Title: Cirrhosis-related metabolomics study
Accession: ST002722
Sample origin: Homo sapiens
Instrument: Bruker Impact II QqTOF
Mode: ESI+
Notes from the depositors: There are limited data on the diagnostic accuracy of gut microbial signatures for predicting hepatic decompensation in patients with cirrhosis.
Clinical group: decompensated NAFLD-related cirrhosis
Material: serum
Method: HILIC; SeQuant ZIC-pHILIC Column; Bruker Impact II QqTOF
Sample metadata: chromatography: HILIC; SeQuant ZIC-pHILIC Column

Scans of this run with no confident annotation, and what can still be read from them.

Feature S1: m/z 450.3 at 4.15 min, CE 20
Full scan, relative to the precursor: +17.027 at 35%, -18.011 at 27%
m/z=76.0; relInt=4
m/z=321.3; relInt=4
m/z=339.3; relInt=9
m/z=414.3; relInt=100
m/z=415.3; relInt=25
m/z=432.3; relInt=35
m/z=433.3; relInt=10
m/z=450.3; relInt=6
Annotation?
Composition C26H44NO5+; not identified further. A better scan would help confirm this.

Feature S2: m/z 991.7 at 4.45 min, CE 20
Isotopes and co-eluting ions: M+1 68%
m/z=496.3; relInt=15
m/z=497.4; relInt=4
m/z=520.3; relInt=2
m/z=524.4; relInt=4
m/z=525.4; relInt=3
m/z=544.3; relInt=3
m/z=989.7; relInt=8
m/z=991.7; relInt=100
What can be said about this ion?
Composition C48H101N2O14P2+; not identified further. A better scan would help confirm this.

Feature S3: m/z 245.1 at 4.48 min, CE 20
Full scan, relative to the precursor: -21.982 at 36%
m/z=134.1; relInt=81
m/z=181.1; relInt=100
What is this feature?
Tentative composition C12H13N4O2+. This ion alone may not settle the call.

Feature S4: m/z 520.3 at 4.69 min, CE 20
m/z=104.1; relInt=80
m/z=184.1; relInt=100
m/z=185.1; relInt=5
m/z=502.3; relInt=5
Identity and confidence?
Tentative composition C26H49NO7P+. The selected precursor is its M+2 isotope peak.

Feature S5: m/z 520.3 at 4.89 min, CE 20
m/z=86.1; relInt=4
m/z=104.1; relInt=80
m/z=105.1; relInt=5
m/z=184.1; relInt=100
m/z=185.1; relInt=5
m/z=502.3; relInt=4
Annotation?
Tentative composition C26H51NO7P+. A better scan would help confirm this.

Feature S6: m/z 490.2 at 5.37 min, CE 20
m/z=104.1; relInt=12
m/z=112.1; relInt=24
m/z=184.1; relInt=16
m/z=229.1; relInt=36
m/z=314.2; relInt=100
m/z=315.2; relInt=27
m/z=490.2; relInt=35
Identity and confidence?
Tentative composition C22H33N3NaO8+. This ion alone may not settle the call. (p = 0.84)

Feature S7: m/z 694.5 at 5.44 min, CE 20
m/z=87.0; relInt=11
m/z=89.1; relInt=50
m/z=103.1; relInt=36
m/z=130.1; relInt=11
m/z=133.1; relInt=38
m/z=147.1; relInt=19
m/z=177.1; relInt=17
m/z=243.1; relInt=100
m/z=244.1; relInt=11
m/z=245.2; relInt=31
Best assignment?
Tentative composition C32H70NO14+. The selected precursor is its M+2 isotope peak. The spectrum may be mixed.

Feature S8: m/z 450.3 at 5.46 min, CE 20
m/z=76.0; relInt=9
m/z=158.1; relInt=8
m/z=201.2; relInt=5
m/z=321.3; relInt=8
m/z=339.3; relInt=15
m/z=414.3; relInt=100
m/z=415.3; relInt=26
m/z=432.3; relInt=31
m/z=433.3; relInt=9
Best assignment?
Composition C26H44NO5+; not identified further. A better scan would help confirm this.

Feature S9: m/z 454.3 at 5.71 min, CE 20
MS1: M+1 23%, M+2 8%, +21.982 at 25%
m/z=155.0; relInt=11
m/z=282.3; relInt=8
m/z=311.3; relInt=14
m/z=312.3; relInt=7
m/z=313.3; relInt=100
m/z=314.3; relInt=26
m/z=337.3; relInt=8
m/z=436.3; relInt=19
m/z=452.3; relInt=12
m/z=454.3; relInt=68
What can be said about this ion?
Tentative composition C21H44NO9+. The call may need more than this one scan.

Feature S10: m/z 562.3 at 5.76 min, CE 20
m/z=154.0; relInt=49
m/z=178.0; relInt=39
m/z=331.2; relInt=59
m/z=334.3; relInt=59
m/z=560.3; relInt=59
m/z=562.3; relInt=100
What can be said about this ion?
Tentative composition C27H46NO11+. The selected precursor is its M+2 isotope peak. (p = 0.77)

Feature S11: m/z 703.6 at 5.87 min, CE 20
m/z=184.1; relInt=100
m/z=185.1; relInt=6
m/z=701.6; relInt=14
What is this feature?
Tentative composition C39H78N2O6P+. The selected precursor is its M+2 isotope peak.

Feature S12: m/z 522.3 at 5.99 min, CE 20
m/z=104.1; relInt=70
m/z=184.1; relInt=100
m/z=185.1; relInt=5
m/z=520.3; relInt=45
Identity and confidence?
Tentative composition C26H51NO7P+. The selected precursor is its M+2 isotope peak.

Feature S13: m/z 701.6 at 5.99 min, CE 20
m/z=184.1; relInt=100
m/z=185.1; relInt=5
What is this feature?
Tentative composition C39H78N2O6P+. A better scan would help confirm this.

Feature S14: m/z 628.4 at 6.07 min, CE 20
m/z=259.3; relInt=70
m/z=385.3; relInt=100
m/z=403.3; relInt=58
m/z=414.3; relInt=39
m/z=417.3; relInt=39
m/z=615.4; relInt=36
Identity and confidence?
Tentative composition C32H52NO11+. The selected precursor is its M+2 isotope peak. (p = 0.56)

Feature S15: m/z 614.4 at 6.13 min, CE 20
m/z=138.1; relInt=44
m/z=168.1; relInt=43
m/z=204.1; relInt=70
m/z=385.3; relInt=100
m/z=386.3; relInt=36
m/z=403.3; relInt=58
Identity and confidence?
Tentative composition C32H56NO10+. This ion alone may not settle the call. (p = 0.73) The spectrum may be mixed.
